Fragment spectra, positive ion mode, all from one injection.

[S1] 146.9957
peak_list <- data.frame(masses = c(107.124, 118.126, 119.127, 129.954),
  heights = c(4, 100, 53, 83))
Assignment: Reads as inorganic or metal-containing ion. This scan alone may not settle the call. Estimated probability 0.74. RT = 0.5 min

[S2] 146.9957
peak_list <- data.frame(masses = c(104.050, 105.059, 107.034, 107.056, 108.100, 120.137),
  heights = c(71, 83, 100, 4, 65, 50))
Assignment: Best ion formula, uncertain: C4H4ClN2O2+. This scan alone may not settle the call. Much of the strong signal is not assigned to this ion. RT = 0.7 min

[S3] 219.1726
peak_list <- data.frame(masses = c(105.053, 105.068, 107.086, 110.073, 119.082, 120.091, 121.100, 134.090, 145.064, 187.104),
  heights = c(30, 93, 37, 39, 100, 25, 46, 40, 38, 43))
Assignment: Composition C15H23O+; not identified further. This scan alone may not settle the call. Much of the strong signal is not assigned to this ion. RT = 2.2 min

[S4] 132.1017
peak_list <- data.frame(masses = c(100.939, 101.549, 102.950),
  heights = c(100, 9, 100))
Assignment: Composition C6H14NO2+; not identified further. Much of the strong signal is not assigned to this ion. RT = 4.0 min

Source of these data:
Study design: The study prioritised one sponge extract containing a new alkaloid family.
This injection: method: UPLC-QTOF MS/MS, Agilent 6545; run type: standard
Study: Marine Specimens Lab
MassIVE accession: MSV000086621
